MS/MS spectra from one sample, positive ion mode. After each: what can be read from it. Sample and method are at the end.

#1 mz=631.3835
* 235.1691   10000 [C15H23O2+]
* 217.1586   6494 [C15H21O+]
* 189.1636   3591 [C14H21+]
* 469.3306   2412 [C30H45O4+]
* 199.1479   1953 [C15H19+]
* 95.0495   1832 [C6H7O+]
* 451.3200   1804 [C30H43O3+]
* 405.3151   1710 [C29H41O+]
* 423.3250   1665 [C29H43O2+]
* 247.1691   1598 [C16H23O2+]
* 203.1791   1547 [C15H23+]
* 201.1636   1538 [C15H21+]
* 187.1481   1448 [C14H19+]
* 177.1636   1144 [C13H21+]
* 393.3153   1116 [C28H41O+]
* 439.3206   1088 [C29H43O3+]
* 121.1014   1079 [C9H13+]
* 159.1169   984 [C12H15+]
* 177.1273   783 [C12H17O+]
* 133.1012   769 [C10H13+]
* 421.3085   744
* 119.0858   730 [C9H11+]
Annotation: Tentative composition C36H55O9+. Estimated probability 0.78. tR 5.6 min.

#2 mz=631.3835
* 235.1692   10000 [C15H23O2+]
* 217.1587   7373 [C15H21O+]
* 189.1638   4504 [C14H21+]
* 95.0496   3467 [C6H7O+]
* 199.1482   2047 [C15H19+]
* 203.1794   1876 [C15H23+]
* 187.1481   1708 [C14H19+]
* 247.1693   1697 [C16H23O2+]
* 121.1014   1573 [C9H13+]
* 201.1638   1560 [C15H21+]
* 423.3255   1476 [C29H43O2+]
* 177.1638   1331 [C13H21+]
* 159.1168   1302 [C12H15+]
* 405.3142   1235 [C29H41O+]
* 451.3208   1227 [C30H43O3+]
* 177.1276   1191 [C12H17O+]
* 469.3321   1063 [C30H45O4+]
* 133.1013   1004 [C10H13+]
* 119.0857   950 [C9H11+]
* 393.3161   949 [C28H41O+]
* 95.0860   840 [C7H11+]
* 85.0289   799 [C4H5O2+]
Annotation: Tentative composition C36H55O9+. Estimated probability 0.78. tR 5.7 min.

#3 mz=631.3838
* 235.1692   10000 [C15H23O2+]
* 217.1587   6870 [C15H21O+]
* 189.1637   4646 [C14H21+]
* 95.0496   2896 [C6H7O+]
* 187.1482   2355 [C14H19+]
* 199.1482   1910 [C15H19+]
* 203.1796   1591 [C15H23+]
* 247.1691   1580 [C16H23O2+]
* 201.1634   1429 [C15H21+]
* 121.1014   1404 [C9H13+]
* 405.3161   1356 [C29H41O+]
* 423.3250   1276 [C29H43O2+]
* 177.1273   1249 [C12H17O+]
* 177.1634   1158 [C13H21+]
* 451.3197   1077 [C30H43O3+]
* 159.1168   1059 [C12H15+]
* 469.3310   1054 [C30H45O4+]
* 133.1013   978 [C10H13+]
* 393.3164   801 [C28H41O+]
* 119.0857   793 [C9H11+]
* 135.1171   777 [C10H15+]
* 109.0650   720 [C7H9O+]
Annotation: Tentative composition C36H55O9+. Estimated probability 0.78. tR 5.7 min.

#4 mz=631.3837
* 235.1691   10000 [C15H23O2+]
* 217.1588   8057 [C15H21O+]
* 189.1636   4971 [C14H21+]
* 95.0495   3445 [C6H7O+]
* 199.1478   2269 [C15H19+]
* 203.1794   2053 [C15H23+]
* 187.1480   1993 [C14H19+]
* 201.1636   1963 [C15H21+]
* 451.3213   1801 [C30H43O3+]
* 247.1691   1768 [C16H23O2+]
* 177.1636   1603 [C13H21+]
* 405.3156   1560 [C29H41O+]
* 121.1014   1471 [C9H13+]
* 423.3264   1437 [C29H43O2+]
* 159.1173   1273 [C12H15+]
* 133.1014   1218 [C10H13+]
* 469.3301   1185 [C30H45O4+]
* 175.1479   1124 [C13H19+]
* 135.1169   1101 [C10H15+]
* 177.1277   1053 [C12H17O+]
* 85.0290   1039 [C4H5O2+]
* 109.1017   961 [C8H13+]
Annotation: Tentative composition C36H55O9+. Estimated probability 0.78. tR 5.7 min.

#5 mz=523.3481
* 239.2004   10000 [C15H27O2+]
* 307.2628   2013
* 81.0704   1823 [C6H9+]
* 201.1483   1747 [C11H21O3+]
* 221.1900   1378 [C15H25O+]
* 257.2106   1227 [C15H29O3+]
* 95.0859   1023 [C7H11+]
* 123.1169   955 [C9H15+]
* 203.1794   928 [C15H23+]
* 109.1016   801 [C8H13+]
* 95.0495   662 [C6H7O+]
* 135.1170   610 [C10H15+]
* 289.2527   582
* 149.1323   564 [C11H17+]
* 277.2528   543 [C19H33O+]
* 147.1168   530 [C11H15+]
* 137.1327   512 [C10H17+]
* 183.1381   483 [C11H19O2+]
* 121.1014   469 [C9H13+]
* 71.0497   463 [C4H7O+]
* 163.1486   368
* 325.2746   360
Annotation: Tentative composition C26H51O10+. Estimated probability 0.69. tR 5.7 min.

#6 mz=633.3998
* 451.3213   10000 [C30H43O3+]
* 469.3314   8442 [C30H45O4+]
* 405.3153   7979 [C29H41O+]
* 85.0290   7573 [C4H5O2+]
* 433.3100   4907
* 423.3252   4771 [C29H43O2+]
* 217.1587   4263 [C15H21O+]
* 187.1483   4131 [C14H19+]
* 71.0498   3711 [C4H7O+]
* 235.1692   3652 [C15H23O2+]
* 129.0548   3374 [C6H9O3+]
* 247.1686   3354 [C16H23O2+]
* 189.1643   3232 [C14H21+]
* 159.1169   3218 [C12H15+]
* 203.1800   3198 [C15H23+]
* 201.1640   3147 [C15H21+]
* 199.1484   2805 [C15H19+]
* 213.1631   2380 [C16H21+]
* 421.3106   2286 [C29H41O2+]
* 163.1479   2249 [C12H19+]
* 173.1328   2074 [C13H17+]
* 387.3053   2052
Annotation: Ion C36H57O9+, likely [M+H]+ of C36H56O9; structure open. Estimated probability 0.76. tR 5.7 min.

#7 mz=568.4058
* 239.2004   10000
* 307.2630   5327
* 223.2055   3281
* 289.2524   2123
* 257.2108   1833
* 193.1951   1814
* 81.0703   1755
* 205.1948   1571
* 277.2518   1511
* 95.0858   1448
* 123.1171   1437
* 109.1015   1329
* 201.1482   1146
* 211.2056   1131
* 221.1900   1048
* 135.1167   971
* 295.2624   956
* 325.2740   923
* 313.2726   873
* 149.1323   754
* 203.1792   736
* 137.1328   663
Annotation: By mass alone: 149.1323 C11H17+, 137.1328 C10H17+, 135.1167 C10H15+, 123.1171 C9H15+, 109.1015 C8H13+, 95.0858 C7H11+, 81.0703 C6H9+. tR 5.7 min.

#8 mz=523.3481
* 239.2004   10000 [C15H27O2+]
* 81.0705   1810 [C6H9+]
* 201.1485   1801 [C11H21O3+]
* 307.2629   1771
* 221.1898   1281 [C15H25O+]
* 257.2110   1153 [C15H29O3+]
* 95.0860   959 [C7H11+]
* 123.1172   753 [C9H15+]
* 277.2519   748
* 203.1795   625 [C15H23+]
* 183.1383   623 [C11H19O2+]
* 289.2519   557
* 135.1166   549 [C10H15+]
* 137.1326   518 [C10H17+]
* 109.1015   486 [C8H13+]
* 71.0498   468 [C4H7O+]
* 149.1323   394
* 147.1173   302
* 95.0496   296
* 325.2732   294
* 163.1480   261
* 161.1327   240
Annotation: Tentative composition C26H51O10+. Estimated probability 0.69. tR 5.7 min.

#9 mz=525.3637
* 241.2161   10000 [C15H29O2+]
* 223.2054   1842 [C15H27O+]
* 81.0704   1566 [C6H9+]
* 205.1952   1489 [C15H25+]
* 309.2791   1321
* 123.1167   1284 [C9H15+]
* 109.1014   1265 [C8H13+]
* 95.0860   1260 [C7H11+]
* 149.1325   1049 [C11H17+]
* 211.2062   800 [C14H27O+]
* 85.0657   698 [C5H9O+]
* 137.1330   656 [C10H17+]
* 185.1546   640 [C11H21O2+]
* 291.2688   609
* 99.0812   549 [C6H11O+]
* 97.1019   464 [C7H13+]
* 135.1172   445 [C10H15+]
* 259.2280   441 [C15H31O3+]
* 83.0865   398
* 127.1123   383
* 279.2682   381
* 327.2870   381
Annotation: Tentative composition C26H53O10+. Estimated probability 0.68. tR 5.8 min.

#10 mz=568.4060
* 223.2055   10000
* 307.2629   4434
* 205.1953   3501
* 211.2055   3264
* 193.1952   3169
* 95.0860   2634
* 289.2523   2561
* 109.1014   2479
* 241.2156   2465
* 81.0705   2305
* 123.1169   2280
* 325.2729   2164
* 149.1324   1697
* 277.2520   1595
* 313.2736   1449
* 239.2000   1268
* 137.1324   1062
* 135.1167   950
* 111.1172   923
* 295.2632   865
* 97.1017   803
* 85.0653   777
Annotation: Ranked ion formulas (unconfirmed): C28H58NO10+ 0.69. Top candidate: [M+NH4]+ of C28H54O10. Assuming C28H58NO10+: peaks explained: 313.2736 C19H37O3+, 307.2629 C20H35O2+, 295.2632 C19H35O2+, 289.2523 C20H33O+, 277.2520 C19H33O+, 241.2156 C15H29O2+, 239.2000 C15H27O2+, 223.2055 C15H27O+, 211.2055 C14H27O+, 205.1953 C15H25+, 193.1952 C14H25+, 149.1324 C11H17+, 137.1324 C10H17+, 135.1167 C10H15+, 123.1169 C9H15+, 111.1172 C8H15+, 109.1014 C8H13+, 97.1017 C7H13+, 95.0860 C7H11+, 85.0653 C5H9O+, 81.0705 C6H9+. tR 5.8 min.

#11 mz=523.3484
* 223.2057   10000 [C15H27O+]
* 205.1953   6001 [C15H25+]
* 109.1014   5820 [C8H13+]
* 123.1169   4900 [C9H15+]
* 95.0859   4619 [C7H11+]
* 307.2627   4060
* 81.0704   3740 [C6H9+]
* 149.1328   3489 [C11H17+]
* 193.1948   3442 [C14H25+]
* 239.2006   3330 [C15H27O2+]
* 211.2057   3025 [C14H27O+]
* 135.1166   2815 [C10H15+]
* 289.2521   2688
* 325.2733   2607 [C20H37O3+]
* 137.1324   2407 [C10H17+]
* 111.1172   1781 [C8H15+]
* 69.0706   1631 [C5H9+]
* 241.2163   1599 [C15H29O2+]
* 85.0654   1559 [C5H9O+]
* 277.2523   1533 [C19H33O+]
* 97.1017   1515 [C7H13+]
* 71.0499   1332 [C4H7O+]
Annotation: Tentative composition C26H51O10+. Estimated probability 0.55. tR 5.8 min.
Chance of each structure for C26H50O10 [M+H]+: polysorbate 20, CCCCCCCCCCCC(=O)OCCOCC(OCCO)C1OCC(OCCO)C1OCCO (0.39); other (0.61)

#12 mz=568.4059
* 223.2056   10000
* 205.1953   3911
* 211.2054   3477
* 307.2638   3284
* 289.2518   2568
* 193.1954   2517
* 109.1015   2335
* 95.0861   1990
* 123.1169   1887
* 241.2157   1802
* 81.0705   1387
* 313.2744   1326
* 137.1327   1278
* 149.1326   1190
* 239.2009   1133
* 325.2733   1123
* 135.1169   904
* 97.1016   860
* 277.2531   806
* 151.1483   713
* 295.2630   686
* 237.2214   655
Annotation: By mass alone: 151.1483 C11H19+, 149.1326 C11H17+, 137.1327 C10H17+, 135.1169 C10H15+, 123.1169 C9H15+, 109.1015 C8H13+, 97.1016 C7H13+, 95.0861 C7H11+, 81.0705 C6H9+. tR 5.8 min.

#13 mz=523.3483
* 239.2006   10000 [C15H27O2+]
* 223.2055   5781 [C15H27O+]
* 81.0705   4228 [C6H9+]
* 205.1954   3963 [C15H25+]
* 307.2630   3930
* 123.1168   3897 [C9H15+]
* 109.1016   3567 [C8H13+]
* 95.0860   3392 [C7H11+]
* 149.1327   2323 [C11H17+]
* 201.1488   2109 [C11H21O3+]
* 193.1958   1770 [C14H25+]
* 211.2039   1743
* 135.1170   1689 [C10H15+]
* 289.2519   1675
* 99.0808   1587 [C6H11O+]
* 325.2723   1564
* 85.0653   1248 [C5H9O+]
* 103.0761   1219 [C5H11O2+]
* 97.1021   1177 [C7H13+]
* 71.0499   1173 [C4H7O+]
* 203.1796   1164 [C15H23+]
* 137.1321   1155 [C10H17+]
Annotation: Tentative composition C26H51O10+. Estimated probability 0.65. tR 5.8 min.

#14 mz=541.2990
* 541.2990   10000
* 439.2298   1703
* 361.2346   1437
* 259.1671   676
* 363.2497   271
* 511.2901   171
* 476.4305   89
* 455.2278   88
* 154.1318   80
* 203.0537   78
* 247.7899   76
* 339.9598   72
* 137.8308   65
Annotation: Ranked ion formulas (unconfirmed): C26H46NaO10+ 0.68. Top candidate: [M+Na]+ of C26H46O10. Assuming C26H46NaO10+: fragments: 511.2901 C25H44NaO9+, 439.2298 C21H36NaO8+, 363.2497 C20H36NaO4+, 361.2346 C20H34NaO4+, 259.1671 C15H24NaO2+, 203.0537 C6H12NaO6+. Losses from the precursor: C6H12O6 to 361.2346. tR 5.9 min.

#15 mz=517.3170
* 481.2954   10000 [C30H41O5+ loss of 2 H2O]
* 517.3167   8018 [C30H45O7+ precursor]
* 463.2841   7266 [C30H39O4+ loss of 3 H2O]
* 435.2895   6924 [C29H39O3+ loss of CH6O4]
* 499.3055   6812 [C30H43O6+ loss of H2O]
* 453.2998   5122 [C29H41O4+ loss of CH2O2 + H2O]
* 417.2787   3350 [C29H37O2+]
* 275.1626   2637
* 471.3090   2498
* 187.1473   2091
* 445.2708   2063
* 277.1438   1735 [C16H21O4+]
* 229.1590   1578 [C16H21O+]
* 425.3066   1489 [C28H41O3+ loss of C2H4O4]
* 407.2924   1345
* 205.1594   1327 [C14H21O+]
* 121.1015   1283 [C9H13+]
* 399.2666   1183
* 249.1478   907
* 389.2834   906 [C28H37O+]
* 185.1326   880 [C14H17+]
* 173.1320   828 [C13H17+]
Annotation: Ion C30H45O7+, likely [M+H]+ of C30H44O7; structure open. Estimated probability 0.87. tR 5.9 min.

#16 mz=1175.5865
* 453.3360   10000 [C30H45O3+]
* 435.3264   5596 [C30H43O2+]
* 407.3304   5181 [C29H43O+]
* 97.0288   4785 [C5H5O2+]
* 279.1074   3647 [C11H19O8+]
* 115.0392   3540 [C5H7O3+]
* 205.1585   3049 [C14H21O+]
* 243.0860   2563 [C11H15O6+]
* 225.0757   2439 [C11H13O5+]
* 85.0290   2301 [C4H5O2+]
* 129.0547   1963 [C6H9O3+]
* 111.0442   1643 [C6H7O2+]
* 203.1796   1630 [C15H23+]
* 471.3464   1451 [C30H47O4+]
* 261.0969   1411 [C11H17O7+]
* 389.3198   1406 [C29H41+]
* 133.0498   1370 [C5H9O4+]
* 201.1634   1267 [C15H21+]
* 179.1432   1225 [C12H19O+]
* 193.1586   1202 [C13H21O+]
* 395.2940   1140 [C27H39O2+]
* 265.0920   1057 [C10H17O8+]
Annotation: [M+H-H2O]+ of C57H92O26; a weak lead is CC1OC(OC2C(OC(=O)C34CCC(C)(C)CC3C3=CCC5C6(C)CC(O)C(OC7OC(CO)C(O)C(O)C7O)C(C)(CO)C6CCC5(C)C3(C)CC4)OCC(O)C2OC2OCC(O)C(O)C2O)C(O)C(O)C1OC1OCC(O)C(O)C1O or something close to it. Likely class: Prenol lipids. Estimated probability 0.52. tR 5.9 min.

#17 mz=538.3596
* 239.2004   10000 [C15H27O2+]
* 203.1793   5864 [C15H23+]
* 123.1170   4705 [C9H15+]
* 81.0704   4587 [C6H9+]
* 95.0860   4255 [C7H11+]
* 109.1016   2954 [C8H13+]
* 221.1897   2839 [C15H25O+]
* 305.2487   2612
* 227.2001   2102 [C14H27O2+]
* 323.2575   1919
* 293.2476   1454 [C19H33O2+]
* 191.1793   1450 [C14H23+]
* 107.0859   1339 [C8H11+]
* 209.1900   1284 [C14H25O+]
* 135.1168   989 [C10H15+]
* 97.1015   925 [C7H13+]
* 147.1164   886 [C11H15+]
* 161.1321   886 [C12H17+]
* 111.0808   862 [C7H11O+]
* 71.0498   853 [C4H7O+]
* 125.0964   840 [C8H13O+]
* 163.1480   806 [C12H19+]
Annotation: Ion C26H52NO10+, likely [M+NH4]+ of C26H48O10; structure open. Estimated probability 0.89. tR 6.0 min.

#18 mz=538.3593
* 239.2005   10000 [C15H27O2+]
* 203.1794   7070 [C15H23+]
* 123.1171   4536 [C9H15+]
* 81.0705   4297 [C6H9+]
* 109.1015   3726 [C8H13+]
* 95.0860   3452 [C7H11+]
* 221.1886   2170
* 323.2595   1931
* 209.1902   1642 [C14H25O+]
* 147.1169   1622 [C11H15+]
* 227.2008   1564 [C14H27O2+]
* 191.1795   1469 [C14H23+]
* 107.0862   1395 [C8H11+]
* 293.2473   1239 [C19H33O2+]
* 121.1016   1217 [C9H13+]
* 161.1323   1086 [C12H17+]
* 97.1015   991 [C7H13+]
* 163.1488   987 [C12H19+]
* 149.1326   986 [C11H17+]
* 85.0292   937 [C4H5O2+]
* 305.2458   898
* 71.0499   782 [C4H7O+]
Annotation: Ion C26H52NO10+, likely [M+NH4]+ of C26H48O10; structure open. Estimated probability 0.89. tR 6.1 min.

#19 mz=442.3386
* 59.0499   10000 [C3H7O+]
* 117.0912   6299 [C6H13O2+]
* 175.1331   2842 [C9H19O3+]
* 233.1748   648 [C12H25O4+]
* 57.0342   536 [C3H5O+]
* 425.3100   527 [C21H45O8+ loss of NH3]
* 251.1851   467 [C12H27O5+]
* 115.0756   421 [C6H11O2+]
* 99.0809   366
* 101.0969   347
* 135.1015   185
* 176.7962   173
* 439.5199   136
* 50.9023   116
Annotation: Likely PPG (7), CC(O)COC(C)COC(C)COC(C)COC(C)COC(C)COC(C)CO (C21H44O8, [M+NH4]+). Likely class: Organooxygen compounds. Estimated probability 0.86. tR 6.1 min.
Chance of each structure for C21H44O8 [M+NH4]+: PPG (7), CC(O)COC(C)COC(C)COC(C)COC(C)COC(C)COC(C)CO (0.86); CC(O)COCC(C)OCC(C)OCC(C)OCC(C)OCC(C)OCC(C)O (0.03); other (0.11)

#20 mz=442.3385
* 59.0499   10000 [C3H7O+]
* 117.0912   6074 [C6H13O2+]
* 175.1330   2600 [C9H19O3+]
* 57.0343   714 [C3H5O+]
* 233.1740   563
* 425.3120   485 [C21H45O8+ loss of NH3]
* 115.0760   332
* 101.0969   288
* 99.0808   231
* 135.1019   191
* 251.1861   154
* 442.3372   104 [C21H48NO8+ precursor]
Annotation: Likely PPG (7), CC(O)COC(C)COC(C)COC(C)COC(C)COC(C)COC(C)CO (C21H44O8, [M+NH4]+). Likely class: Organooxygen compounds. Estimated probability 0.86. tR 6.1 min.
Chance of each structure for C21H44O8 [M+NH4]+: PPG (7), CC(O)COC(C)COC(C)COC(C)COC(C)COC(C)COC(C)CO (0.86); CC(O)COCC(C)OCC(C)OCC(C)OCC(C)OCC(C)OCC(C)O (0.03); other (0.11)

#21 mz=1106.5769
* 129.0548   10000 [C6H9O3+]
* 85.0290   9160 [C4H5O2+]
* 309.1173   5830 [C12H21O9+]
* 451.3207   5356 [C30H43O3+]
* 147.0651   5098 [C6H11O4+]
* 83.0498   3530 [C5H7O+]
* 273.0960   3464
* 111.0443   3186 [C6H7O2+]
* 97.0288   3096 [C5H5O2+]
* 115.0393   2549 [C5H7O3+]
* 439.3197   2494 [C29H43O3+]
* 255.0857   2267 [C12H15O6+]
* 145.0496   2197 [C6H9O4+]
* 469.3327   1920 [C30H45O4+]
* 225.0755   1791 [C11H13O5+]
* 423.3249   1680 [C29H43O2+]
* 279.1075   1626 [C11H19O8+]
* 405.3159   1375 [C29H41O+]
* 441.3335   1324
* 127.0390   1321 [C6H7O3+]
* 163.0596   1096 [C6H11O5+]
* 243.0854   1088
Annotation: Ion C53H88NO23+, likely [M+NH4]+ of C53H84O23; structure open. Estimated probability 0.90. tR 6.1 min.
Chance of each structure for C53H84O23 [M+NH4]+: CC1OC(OC2C(OC3COC(OC4CCC5(C)C(CCC6(C)C5CC=C5C7CC8(C)CC(OC8=O)C7(CO)C(O)CC56C)C4(C)C)C(OC4OC(CO)C(O)C(O)C4O)C3O)OC(CO)C(O)C2O)C(O)C(O)C1O (0.07); CC1OC(OC2C(CO)OC(OCC3OC(OC(=O)C4CC(C)(C(=O)O)CC5C6=CCC7C8(C)CCC(OC9OCC(O)C(O)C9O)C(C)(C)C8CCC7(C)C6(C)CCC45)C(O)C(O)C3O)C(O)C2O)C(O)C(O)C1O (0.03); other (0.90)

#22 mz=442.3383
* 59.0499   10000 [C3H7O+]
* 117.0912   6646 [C6H13O2+]
* 175.1329   2192 [C9H19O3+]
* 57.0343   816 [C3H5O+]
* 233.1746   663 [C12H25O4+]
* 425.3097   649
* 115.0758   518 [C6H11O2+]
* 101.0965   273
* 99.0810   262
* 251.1853   175
Annotation: Likely PPG (7), CC(O)COC(C)COC(C)COC(C)COC(C)COC(C)COC(C)CO (C21H44O8, [M+NH4]+). Likely class: Organooxygen compounds. Estimated probability 0.86. tR 6.2 min.
Chance of each structure for C21H44O8 [M+NH4]+: PPG (7), CC(O)COC(C)COC(C)COC(C)COC(C)COC(C)COC(C)CO (0.86); CC(O)COCC(C)OCC(C)OCC(C)OCC(C)OCC(C)OCC(C)O (0.03); other (0.11)

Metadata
Organism or sample type: Synsepalum dulcificum
Acquired on: Orbitrap Fusion
Setting: botanical garden, adult live plants
Material: leaf
Project: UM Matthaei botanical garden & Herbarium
Keywords: Plant peptides
